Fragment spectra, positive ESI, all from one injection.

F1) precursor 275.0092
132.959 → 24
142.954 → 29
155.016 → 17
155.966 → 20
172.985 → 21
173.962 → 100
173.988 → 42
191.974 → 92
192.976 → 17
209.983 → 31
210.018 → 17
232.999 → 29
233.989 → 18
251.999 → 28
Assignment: Tentative composition C9H9Cl2N4O2+. (p = 0.51). RT = 14.6 min.
Assigned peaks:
- 232.999 = C7H7Cl2N4O+ loss of C2H2O
- 210.018 = C9H7ClN2O2+•
- 209.983 = C5H6Cl2N3O2+ loss of C4H3N
- 191.974 = C7H6Cl2O2+•
- 173.988 = C7H6Cl2N+ loss of C2H3N3O2
- 173.962 = C5H2Cl2N3+ loss of C4H7NO2

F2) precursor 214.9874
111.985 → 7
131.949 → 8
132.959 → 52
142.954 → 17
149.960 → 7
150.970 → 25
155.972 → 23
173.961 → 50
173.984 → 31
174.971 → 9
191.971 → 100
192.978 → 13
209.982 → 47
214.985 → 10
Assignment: Reads as inorganic or metal-containing ion. (p = 0.80). RT = 14.8 min

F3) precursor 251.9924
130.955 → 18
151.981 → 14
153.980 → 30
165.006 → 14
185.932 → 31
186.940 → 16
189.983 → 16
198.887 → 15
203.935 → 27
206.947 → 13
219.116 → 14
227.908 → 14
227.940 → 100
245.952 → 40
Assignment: Reads as inorganic or metal-containing ion. (p = 0.65). RT = 14.3 min

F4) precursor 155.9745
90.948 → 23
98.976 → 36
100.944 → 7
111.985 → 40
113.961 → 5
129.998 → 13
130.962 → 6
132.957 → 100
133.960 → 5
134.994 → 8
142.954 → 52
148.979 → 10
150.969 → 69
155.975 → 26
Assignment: Reads as inorganic or metal-containing ion. (p = 0.80). RT = 15.0 min

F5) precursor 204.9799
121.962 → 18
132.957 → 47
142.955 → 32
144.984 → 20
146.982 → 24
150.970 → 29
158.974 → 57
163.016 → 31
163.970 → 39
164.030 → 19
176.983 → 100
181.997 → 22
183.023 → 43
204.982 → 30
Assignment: Reads as inorganic or metal-containing ion. (p = 0.65). RT = 14.4 min

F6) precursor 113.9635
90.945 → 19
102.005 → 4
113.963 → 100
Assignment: Reads as inorganic or metal-containing ion. This scan alone may not settle the call. (p = 0.77). RT = 14.6 min

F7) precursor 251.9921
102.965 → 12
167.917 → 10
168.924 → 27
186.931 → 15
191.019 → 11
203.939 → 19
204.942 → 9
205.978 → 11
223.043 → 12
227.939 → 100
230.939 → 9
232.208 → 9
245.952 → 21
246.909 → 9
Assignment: Reads as inorganic or metal-containing ion. (p = 0.65). RT = 14.9 min

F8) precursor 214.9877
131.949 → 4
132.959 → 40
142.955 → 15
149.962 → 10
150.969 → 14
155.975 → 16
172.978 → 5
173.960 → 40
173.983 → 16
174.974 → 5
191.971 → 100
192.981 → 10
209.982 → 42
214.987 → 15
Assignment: Reads as inorganic or metal-containing ion. (p = 0.80). RT = 14.2 min

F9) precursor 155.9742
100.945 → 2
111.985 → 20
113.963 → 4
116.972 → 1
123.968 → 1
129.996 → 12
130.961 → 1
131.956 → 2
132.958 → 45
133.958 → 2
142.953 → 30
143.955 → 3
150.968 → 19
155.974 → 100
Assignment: Reads as inorganic or metal-containing ion. (p = 0.80). RT = 14.4 min

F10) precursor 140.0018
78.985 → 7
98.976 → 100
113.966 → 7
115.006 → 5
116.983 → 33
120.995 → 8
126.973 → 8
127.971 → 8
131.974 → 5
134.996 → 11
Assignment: Reads as inorganic or metal-containing ion. (p = 0.80). RT = 14.7 min

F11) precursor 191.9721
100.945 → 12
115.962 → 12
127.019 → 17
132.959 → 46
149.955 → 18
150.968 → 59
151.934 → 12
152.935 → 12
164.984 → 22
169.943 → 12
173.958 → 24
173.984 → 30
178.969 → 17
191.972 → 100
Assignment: Reads as inorganic or metal-containing ion. (p = 0.65). RT = 14.7 min

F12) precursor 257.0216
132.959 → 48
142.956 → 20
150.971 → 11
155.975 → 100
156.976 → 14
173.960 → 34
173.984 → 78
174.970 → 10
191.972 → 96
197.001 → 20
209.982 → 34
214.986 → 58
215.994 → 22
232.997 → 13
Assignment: Reads as inorganic or metal-containing ion. (p = 0.80). RT = 14.4 min

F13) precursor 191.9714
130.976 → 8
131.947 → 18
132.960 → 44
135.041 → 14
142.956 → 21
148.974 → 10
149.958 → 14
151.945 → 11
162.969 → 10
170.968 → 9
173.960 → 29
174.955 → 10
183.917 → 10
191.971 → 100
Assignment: Reads as inorganic or metal-containing ion. (p = 0.65). RT = 14.2 min

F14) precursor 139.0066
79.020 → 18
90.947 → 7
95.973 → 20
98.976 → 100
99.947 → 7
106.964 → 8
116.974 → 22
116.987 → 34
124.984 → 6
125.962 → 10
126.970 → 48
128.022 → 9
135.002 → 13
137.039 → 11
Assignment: Reads as calcium adduct ion (CaC5H7O2+). (p = 0.55). RT = 14.3 min

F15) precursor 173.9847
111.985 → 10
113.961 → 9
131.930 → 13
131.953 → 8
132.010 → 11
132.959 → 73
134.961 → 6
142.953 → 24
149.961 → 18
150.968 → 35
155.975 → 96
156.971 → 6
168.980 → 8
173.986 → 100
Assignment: Reads as inorganic or metal-containing ion. (p = 0.80). RT = 14.7 min

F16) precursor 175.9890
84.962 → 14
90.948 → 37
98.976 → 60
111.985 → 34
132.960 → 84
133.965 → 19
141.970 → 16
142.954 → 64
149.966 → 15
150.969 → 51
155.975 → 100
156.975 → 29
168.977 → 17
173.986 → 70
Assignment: Reads as inorganic or metal-containing ion. (p = 0.65). RT = 15.0 min

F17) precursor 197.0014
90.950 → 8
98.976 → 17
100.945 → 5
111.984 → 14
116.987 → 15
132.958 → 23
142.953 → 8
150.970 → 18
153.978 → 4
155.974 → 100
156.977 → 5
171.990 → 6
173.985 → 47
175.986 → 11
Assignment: Reads as inorganic or metal-containing ion. (p = 0.80). RT = 15.0 min

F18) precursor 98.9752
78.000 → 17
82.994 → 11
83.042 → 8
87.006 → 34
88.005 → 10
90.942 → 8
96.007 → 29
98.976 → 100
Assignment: Tentative composition H3O4S+. May be an in-source fragment. RT = 14.6 min

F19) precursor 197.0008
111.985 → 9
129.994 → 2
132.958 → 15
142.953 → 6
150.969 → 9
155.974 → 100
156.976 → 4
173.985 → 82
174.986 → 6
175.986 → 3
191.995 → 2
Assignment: Reads as inorganic or metal-containing ion. (p = 0.80). RT = 14.4 min

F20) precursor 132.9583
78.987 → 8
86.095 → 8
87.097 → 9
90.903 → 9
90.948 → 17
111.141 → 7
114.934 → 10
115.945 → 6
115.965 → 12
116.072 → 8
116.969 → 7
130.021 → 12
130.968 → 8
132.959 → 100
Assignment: Reads as inorganic or metal-containing ion. (p = 0.65). RT = 14.4 min

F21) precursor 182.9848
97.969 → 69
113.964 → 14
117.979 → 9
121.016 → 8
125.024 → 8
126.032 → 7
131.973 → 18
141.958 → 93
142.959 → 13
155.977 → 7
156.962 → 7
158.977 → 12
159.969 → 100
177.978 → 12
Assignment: Reads as inorganic or metal-containing ion. (p = 0.80). RT = 14.7 min

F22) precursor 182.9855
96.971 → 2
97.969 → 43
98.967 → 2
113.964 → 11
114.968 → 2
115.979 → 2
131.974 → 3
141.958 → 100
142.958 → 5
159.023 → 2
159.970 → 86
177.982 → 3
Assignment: Reads as inorganic or metal-containing ion. (p = 0.80). RT = 14.2 min

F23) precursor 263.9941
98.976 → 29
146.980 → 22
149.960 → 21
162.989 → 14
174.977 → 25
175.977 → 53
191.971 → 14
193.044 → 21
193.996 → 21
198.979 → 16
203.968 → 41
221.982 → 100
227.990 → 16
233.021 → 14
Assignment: Reads as inorganic or metal-containing ion. (p = 0.65). RT = 14.5 min

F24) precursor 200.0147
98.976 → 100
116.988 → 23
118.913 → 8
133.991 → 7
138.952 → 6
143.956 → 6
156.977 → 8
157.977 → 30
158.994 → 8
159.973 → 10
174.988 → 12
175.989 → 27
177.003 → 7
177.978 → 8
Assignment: Reads as inorganic or metal-containing ion. (p = 0.80). RT = 15.0 min

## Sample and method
Mass spectrometer: maXis
Run details: run type: pooled QC
Study: CalTech murine model autism study
